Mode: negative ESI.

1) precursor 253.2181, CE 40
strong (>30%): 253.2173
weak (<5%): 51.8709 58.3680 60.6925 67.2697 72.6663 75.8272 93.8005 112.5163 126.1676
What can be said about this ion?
Tentative composition C16H29O2-. A better scan would help confirm this. Retention time: 1 s.

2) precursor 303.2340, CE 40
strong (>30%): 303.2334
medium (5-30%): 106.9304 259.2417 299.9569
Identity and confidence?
The ion is C20H31O2-. A better scan would help confirm this. Retention time: 1 s.

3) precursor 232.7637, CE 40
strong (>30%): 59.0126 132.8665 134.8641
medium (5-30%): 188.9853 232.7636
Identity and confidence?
Reads as inorganic or metal-containing ion. (p = 0.80) The spectrum may be mixed. Retention time: 1 s.

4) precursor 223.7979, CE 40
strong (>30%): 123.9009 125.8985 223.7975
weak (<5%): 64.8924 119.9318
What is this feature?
Reads as inorganic or metal-containing ion. (p = 0.65). Retention time: 2 s.

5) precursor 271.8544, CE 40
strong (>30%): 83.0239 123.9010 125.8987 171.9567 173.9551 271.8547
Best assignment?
Reads as inorganic or metal-containing ion. (p = 0.80). Retention time: 2 s.

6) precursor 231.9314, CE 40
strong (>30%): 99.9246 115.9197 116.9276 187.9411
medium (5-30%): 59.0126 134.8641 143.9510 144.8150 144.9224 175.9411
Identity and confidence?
Reads as inorganic or metal-containing ion. (p = 0.80). Retention time: 2 s.

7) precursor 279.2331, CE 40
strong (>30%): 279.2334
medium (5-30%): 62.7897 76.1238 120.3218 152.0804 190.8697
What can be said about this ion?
The ion is C18H31O2-. A better scan would help confirm this. Retention time: 6 s.

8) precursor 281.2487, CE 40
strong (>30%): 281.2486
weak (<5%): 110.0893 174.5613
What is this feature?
Tentative composition C18H33O2-. A better scan would help confirm this. Retention time: 9 s.

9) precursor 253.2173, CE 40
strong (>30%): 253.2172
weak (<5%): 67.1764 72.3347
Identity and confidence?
Tentative composition C16H29O2-. A better scan would help confirm this. Retention time: 9 s.

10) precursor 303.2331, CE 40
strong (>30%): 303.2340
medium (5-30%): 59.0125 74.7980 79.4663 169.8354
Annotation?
The ion is C20H31O2-. A better scan would help confirm this. Retention time: 10 s.

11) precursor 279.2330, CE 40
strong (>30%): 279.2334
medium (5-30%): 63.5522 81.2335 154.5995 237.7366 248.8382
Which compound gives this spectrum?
The ion is C18H31O2-. A better scan would help confirm this. Retention time: 10 s.

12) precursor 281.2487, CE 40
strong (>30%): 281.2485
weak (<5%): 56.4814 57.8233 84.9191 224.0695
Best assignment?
Tentative composition C18H33O2-. A better scan would help confirm this. Retention time: 13 s.

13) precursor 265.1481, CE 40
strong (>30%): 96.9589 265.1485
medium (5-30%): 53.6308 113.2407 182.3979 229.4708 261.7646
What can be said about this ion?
The ion is C12H25O4S-. A better scan would help confirm this. Retention time: 13 s.

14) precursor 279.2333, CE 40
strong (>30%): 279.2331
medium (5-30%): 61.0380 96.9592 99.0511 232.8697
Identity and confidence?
Tentative composition C18H31O2-. Retention time: 14 s.

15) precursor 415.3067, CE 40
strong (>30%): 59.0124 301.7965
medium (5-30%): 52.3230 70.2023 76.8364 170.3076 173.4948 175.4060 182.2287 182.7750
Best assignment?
Tentative composition C23H43O6-. A better scan would help confirm this. Much of the strong signal is not assigned to this ion. Retention time: 19 s.

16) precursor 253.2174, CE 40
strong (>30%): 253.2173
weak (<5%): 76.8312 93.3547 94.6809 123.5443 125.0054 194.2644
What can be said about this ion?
Tentative composition C16H29O2-. A better scan would help confirm this. Retention time: 22 s.

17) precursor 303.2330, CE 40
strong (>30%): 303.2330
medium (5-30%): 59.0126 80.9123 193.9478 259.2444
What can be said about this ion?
Tentative composition C20H31O2-. A better scan would help confirm this. Retention time: 22 s.

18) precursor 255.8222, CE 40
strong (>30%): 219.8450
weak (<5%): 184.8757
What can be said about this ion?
Reads as inorganic or metal-containing ion. (p = 0.80). Retention time: 23 s.

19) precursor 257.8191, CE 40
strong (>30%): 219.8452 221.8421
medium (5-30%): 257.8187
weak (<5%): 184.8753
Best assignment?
Reads as inorganic or metal-containing ion. (p = 0.80). Retention time: 23 s.

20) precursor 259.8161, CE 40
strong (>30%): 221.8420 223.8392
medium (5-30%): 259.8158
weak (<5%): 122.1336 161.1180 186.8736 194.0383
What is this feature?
Reads as inorganic or metal-containing ion. (p = 0.80). Retention time: 23 s.

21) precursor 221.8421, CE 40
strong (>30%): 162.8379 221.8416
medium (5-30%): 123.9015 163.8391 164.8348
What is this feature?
Reads as inorganic or metal-containing ion. (p = 0.80). Retention time: 23 s.

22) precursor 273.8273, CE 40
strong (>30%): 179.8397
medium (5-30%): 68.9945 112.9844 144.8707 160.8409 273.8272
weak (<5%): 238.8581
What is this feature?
Reads as inorganic or metal-containing ion. (p = 0.80). Retention time: 23 s.

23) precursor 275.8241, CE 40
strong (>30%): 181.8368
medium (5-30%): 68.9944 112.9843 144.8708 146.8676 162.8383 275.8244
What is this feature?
Reads as inorganic or metal-containing ion. (p = 0.80). Retention time: 23 s.

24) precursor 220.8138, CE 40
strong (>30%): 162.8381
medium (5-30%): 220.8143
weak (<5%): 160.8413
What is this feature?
Reads as inorganic or metal-containing ion. (p = 0.80). Retention time: 23 s.

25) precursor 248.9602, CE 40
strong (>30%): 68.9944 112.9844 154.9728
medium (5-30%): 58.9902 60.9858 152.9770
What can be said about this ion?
Reads as inorganic or metal-containing ion. (p = 0.80). Retention time: 24 s.

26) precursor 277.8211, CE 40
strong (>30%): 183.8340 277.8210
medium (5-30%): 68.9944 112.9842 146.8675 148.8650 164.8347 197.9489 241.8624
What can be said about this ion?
Reads as inorganic or metal-containing ion. (p = 0.80). Retention time: 24 s.

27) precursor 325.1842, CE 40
strong (>30%): 183.0114 [C8H7O3S-] 325.1843 [C18H29O3S- precursor]
weak (<5%): 64.0974 96.9590 98.1158 150.9433 184.0195 197.0275 [C9H9O3S-] 216.0099 301.7781
Annotation?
Tentatively 4-dodecan-6-ylbenzenesulfonic acid, CCCCCCC(CCCCC)c1ccc(S(=O)(=O)O)cc1 or a related isomer (C18H30O3S, [M-H]-). Class: Benzene and substituted derivatives. (p = 0.51). Retention time: 24 s.
Structure candidates for C18H30O3S [M-H]-, most likely first: 0.30 4-dodecan-3-ylbenzenesulfonic acid, CCCCCCCCCC(CC)c1ccc(S(=O)(=O)O)cc1; 0.09 4-dodecan-2-ylbenzenesulfonic acid, CCCCCCCCCCC(C)c1ccc(S(=O)(=O)O)cc1; 0.03 4-dodecan-6-ylbenzenesulfonic acid, CCCCCCC(CCCCC)c1ccc(S(=O)(=O)O)cc1; 0.03 4-(4,6,8-trimethylnonan-3-yl)benzenesulfonic acid, CCC(c1ccc(S(=O)(=O)O)cc1)C(C)CC(C)CC(C)C; 0.55 not listed

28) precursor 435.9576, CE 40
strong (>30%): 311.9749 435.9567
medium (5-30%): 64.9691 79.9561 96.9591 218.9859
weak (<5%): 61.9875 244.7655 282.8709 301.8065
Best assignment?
Reads as inorganic or metal-containing ion. (p = 0.80). Retention time: 24 s.

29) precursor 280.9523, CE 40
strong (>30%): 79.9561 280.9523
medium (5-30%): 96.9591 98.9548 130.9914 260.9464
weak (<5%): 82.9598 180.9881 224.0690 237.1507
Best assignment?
Reads as inorganic or metal-containing ion. (p = 0.80) The spectrum may be mixed. Retention time: 24 s.

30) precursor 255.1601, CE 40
strong (>30%): 211.1695 [C13H23O2-] 255.1623 [C14H23O4- precursor]
medium (5-30%): 79.9562 96.9587 183.1383 [C11H19O2-] 184.0015 211.1332 [C12H19O3-]
Identity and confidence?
Tentative composition C14H23O4-. A better scan would help confirm this. (p = 0.70) The spectrum may be mixed. Retention time: 25 s.

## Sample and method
Source: Homo sapiens
Instrument: Thermo Q Exactive HF hybrid Orbitrap
Treatment: mock infection (DMEM only)
Strain: A549
Time: 4 days
Material: A549 cells
Dataset: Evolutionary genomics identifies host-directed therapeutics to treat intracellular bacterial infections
